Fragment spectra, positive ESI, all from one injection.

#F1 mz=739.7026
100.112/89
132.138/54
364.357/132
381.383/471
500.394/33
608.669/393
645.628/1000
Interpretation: Formula candidates: C49H91N2O2+ (83% of fragment height). Fragments with one fitting formula: 132.138 C7H18NO+, 100.112 C6H14N+. Retention time: 1905 s.

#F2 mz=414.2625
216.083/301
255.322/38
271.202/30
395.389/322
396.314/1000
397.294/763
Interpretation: The ion is C25H36NO4+. A better scan would help confirm this. Some main peaks are unassigned, so the spectrum may be mixed. Retention time: 1916 s.

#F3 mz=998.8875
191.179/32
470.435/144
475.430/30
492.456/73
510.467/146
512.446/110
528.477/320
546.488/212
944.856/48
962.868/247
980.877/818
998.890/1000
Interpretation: Mass differences fit H2O to 980.877, 2 H2O to 962.868. Retention time: 1897 s.

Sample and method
Source given for the study: soil microbial community
Instrument: LTQ Orbitrap Velos Pro
Study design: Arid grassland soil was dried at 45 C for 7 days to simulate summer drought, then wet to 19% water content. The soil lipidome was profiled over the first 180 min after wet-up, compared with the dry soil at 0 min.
Run details: method: LC-MS/MS positive mode, reversed-phase lipidomics; material: arid grassland soil; time: 10 min after wet-up; treatment: rewetting with water to 19% gravimetric water
Data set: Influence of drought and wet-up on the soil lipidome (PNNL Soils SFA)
